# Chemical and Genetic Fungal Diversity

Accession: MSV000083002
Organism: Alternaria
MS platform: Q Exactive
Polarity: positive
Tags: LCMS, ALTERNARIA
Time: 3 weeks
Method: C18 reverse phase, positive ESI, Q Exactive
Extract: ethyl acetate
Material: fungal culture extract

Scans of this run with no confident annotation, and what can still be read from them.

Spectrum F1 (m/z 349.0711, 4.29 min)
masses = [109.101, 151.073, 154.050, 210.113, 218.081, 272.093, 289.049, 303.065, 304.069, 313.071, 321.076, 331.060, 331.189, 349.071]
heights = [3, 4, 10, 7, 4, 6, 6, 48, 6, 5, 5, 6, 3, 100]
ion = ["", "", "", "", "", "", "", "C19H11O4+ (loss of CH2O2)", "", "", "C19H13O5+ (loss of CO)", "C20H11O5+ (loss of H2O)", "", "C20H13O6+ (precursor)"]
Annotation: C20H13O6+; most likely C20H12O6 as [M+H]+. No structure assigned. This scan alone may not settle the call. Confidence 0.84.

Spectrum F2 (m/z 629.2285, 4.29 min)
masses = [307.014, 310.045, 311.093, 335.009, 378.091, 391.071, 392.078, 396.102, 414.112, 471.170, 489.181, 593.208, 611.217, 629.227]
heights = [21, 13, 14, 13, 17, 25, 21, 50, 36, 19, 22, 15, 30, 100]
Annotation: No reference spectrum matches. Formula candidates: C38H33N2O7+ (score 0.72, explains 96%). Top candidate: [M+H]+ of C38H32N2O7. Assuming C38H33N2O7+: assigned ions: 611.217 C38H31N2O6+, 593.208 C38H29N2O5+, 489.181 C31H25N2O4+, 471.170 C31H23N2O3+, 414.112 C28H16NO3+, 392.078 C21H14NO7+. Losses from the precursor: H2O to 611.217, 2 H2O to 593.208.

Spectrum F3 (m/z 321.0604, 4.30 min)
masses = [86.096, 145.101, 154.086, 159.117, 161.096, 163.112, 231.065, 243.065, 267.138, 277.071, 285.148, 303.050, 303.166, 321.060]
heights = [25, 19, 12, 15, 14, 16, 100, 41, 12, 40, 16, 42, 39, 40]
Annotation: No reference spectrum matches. No confident formula. Losses from the precursor: H2O to 303.050, CO2 to 277.071. By mass alone: 86.096 C5H12N+.

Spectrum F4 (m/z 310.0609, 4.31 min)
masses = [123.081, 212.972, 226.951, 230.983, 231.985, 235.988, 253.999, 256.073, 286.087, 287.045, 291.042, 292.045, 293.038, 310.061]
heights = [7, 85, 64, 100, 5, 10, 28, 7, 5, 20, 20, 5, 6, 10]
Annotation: Likely inorganic or metal-containing ion. Confidence 0.80.

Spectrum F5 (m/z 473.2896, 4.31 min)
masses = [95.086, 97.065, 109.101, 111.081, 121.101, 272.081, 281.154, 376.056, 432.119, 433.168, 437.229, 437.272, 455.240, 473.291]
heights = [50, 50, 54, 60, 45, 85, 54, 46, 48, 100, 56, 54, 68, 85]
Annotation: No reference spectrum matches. No confident formula. By mass alone: 121.101 C9H13+, 111.081 C7H11O+, 109.101 C8H13+, 97.065 C6H9O+, 95.086 C7H11+.

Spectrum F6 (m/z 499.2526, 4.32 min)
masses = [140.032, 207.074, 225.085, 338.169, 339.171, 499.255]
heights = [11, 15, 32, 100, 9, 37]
ion = ["C4H7NNaO3+", "C8H12N2NaO3+", "C8H14N2NaO4+", "C14H25N3NaO5+ (loss of C10H11NO)", "", "C24H36N4NaO6+ (precursor)"]
Annotation: Best ion formula, uncertain: C24H36N4NaO6+. Confidence 0.54.

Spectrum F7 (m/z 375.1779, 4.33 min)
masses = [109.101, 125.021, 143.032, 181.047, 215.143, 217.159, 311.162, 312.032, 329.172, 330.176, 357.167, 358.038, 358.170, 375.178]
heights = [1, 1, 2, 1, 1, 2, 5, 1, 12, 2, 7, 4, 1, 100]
ion = ["C8H13+", "C4H6NaO3+", "C4H8NaO4+", "C7H10NaO4+ (loss of C12H18O2)", "C15H19O+ (loss of C4H9NaO5)", "C15H21O+ (loss of C4H7NaO5)", "C18H24NaO3+ (loss of CH2O2 + H2O)", "", "C18H26NaO4+ (loss of CH2O2)", "", "C19H26NaO5+ (loss of H2O)", "", "", "C19H28NaO6+ (precursor)"]
Annotation: Best ion formula, uncertain: C19H28NaO6+. Confidence 0.66.

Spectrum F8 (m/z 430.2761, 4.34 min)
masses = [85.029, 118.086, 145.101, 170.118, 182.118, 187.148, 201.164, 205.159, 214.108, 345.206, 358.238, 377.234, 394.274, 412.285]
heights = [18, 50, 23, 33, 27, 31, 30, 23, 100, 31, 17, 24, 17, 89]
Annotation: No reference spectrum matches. No confident formula. By mass alone: 170.118 C9H16NO2+, 145.101 C11H13+, 118.086 C5H12NO2+, 85.029 C4H5O2+.

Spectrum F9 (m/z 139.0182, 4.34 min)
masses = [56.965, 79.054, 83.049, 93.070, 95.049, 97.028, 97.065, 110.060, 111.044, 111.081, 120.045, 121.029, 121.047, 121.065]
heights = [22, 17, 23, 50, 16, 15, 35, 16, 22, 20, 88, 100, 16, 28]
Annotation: Likely calcium adduct ion: CaC4H7N2O+. This scan alone may not settle the call. Confidence 0.77.

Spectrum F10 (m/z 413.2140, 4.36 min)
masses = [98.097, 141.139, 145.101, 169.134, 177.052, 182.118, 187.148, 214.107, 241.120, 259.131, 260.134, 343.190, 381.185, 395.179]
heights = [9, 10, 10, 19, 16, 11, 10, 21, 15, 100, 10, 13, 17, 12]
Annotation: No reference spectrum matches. No confident formula. By mass alone: 169.134 C9H17N2O+, 145.101 C11H13+, 141.139 C8H17N2+, 98.097 C6H12N+.

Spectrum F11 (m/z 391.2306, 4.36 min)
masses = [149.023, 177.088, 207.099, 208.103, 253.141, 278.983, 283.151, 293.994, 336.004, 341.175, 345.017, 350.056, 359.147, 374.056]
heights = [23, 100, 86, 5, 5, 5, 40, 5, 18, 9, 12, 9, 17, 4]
ion = ["C8H5O3+", "C7H9N6+", "C8H11N6O+ (loss of C7H20O5)", "", "", "", "", "", "", "", "", "", "", ""]
Annotation: C15H31N6O6+; most likely C15H30N6O6 as [M+H]+. No structure assigned. This scan alone may not settle the call. Confidence 0.70.

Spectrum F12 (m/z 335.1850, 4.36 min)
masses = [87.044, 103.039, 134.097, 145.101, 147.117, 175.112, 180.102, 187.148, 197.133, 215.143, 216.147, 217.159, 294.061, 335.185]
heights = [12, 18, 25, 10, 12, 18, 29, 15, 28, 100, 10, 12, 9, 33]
ion = ["C4H7O2+", "C4H7O3+", "", "C11H13+ (loss of C8H14O5)", "C11H15+ (loss of C8H12O5)", "C12H15O+ (loss of C7H12O4)", "", "C14H19+ (loss of C5H8O5)", "C15H17+ (loss of C4H10O5)", "C15H19O+ (loss of C4H8O4)", "", "C15H21O+ (loss of C4H6O4)", "", "C19H27O5+ (precursor)"]
Annotation: C19H27O5+; most likely C19H26O5 as [M+H]+. No structure assigned. This scan alone may not settle the call. Confidence 0.82.

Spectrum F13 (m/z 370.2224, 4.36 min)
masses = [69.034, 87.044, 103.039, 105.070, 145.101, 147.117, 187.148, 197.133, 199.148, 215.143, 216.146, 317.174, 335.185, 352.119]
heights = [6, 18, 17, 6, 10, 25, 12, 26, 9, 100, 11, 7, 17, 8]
ion = ["C4H5O+", "C4H7O2+", "C4H7O3+", "C8H9+", "C11H13+", "C11H15+", "C14H19+ (loss of C5H13NO6)", "C15H17+ (loss of C4H15NO6)", "C15H19+ (loss of C4H13NO6)", "", "", "C19H25O4+ (loss of 2 H2O + NH3)", "C19H27O5+ (loss of H2O + NH3)", ""]
Annotation: Best ion formula, uncertain: C19H32NO6+. Confidence 0.56.

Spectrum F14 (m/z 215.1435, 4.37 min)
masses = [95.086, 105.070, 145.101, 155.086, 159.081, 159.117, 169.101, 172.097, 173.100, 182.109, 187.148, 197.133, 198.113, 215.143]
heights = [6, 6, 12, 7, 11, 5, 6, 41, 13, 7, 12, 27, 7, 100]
ion = ["C7H11+ (loss of C8H8O)", "C8H9+ (loss of C7H10O)", "C11H13+ (loss of C4H6O)", "C12H11+ (loss of C3H8O)", "C11H11O+ (loss of C4H8)", "C12H15+ (loss of C3H4O)", "C13H13+ (loss of C2H6O)", "", "", "C14H14+•", "C14H19+ (loss of CO)", "C15H17+ (loss of H2O)", "", "C15H19O+ (precursor)"]
Annotation: The ion is C15H19O+. Class: Prenol lipids. Confidence 1.00.

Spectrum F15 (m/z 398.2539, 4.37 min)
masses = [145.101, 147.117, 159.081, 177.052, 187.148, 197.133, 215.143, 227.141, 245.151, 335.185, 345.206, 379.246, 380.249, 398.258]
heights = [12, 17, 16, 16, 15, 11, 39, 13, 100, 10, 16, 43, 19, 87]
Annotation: C21H36NO6+; most likely C21H32O6 as [M+NH4]+. No structure assigned.
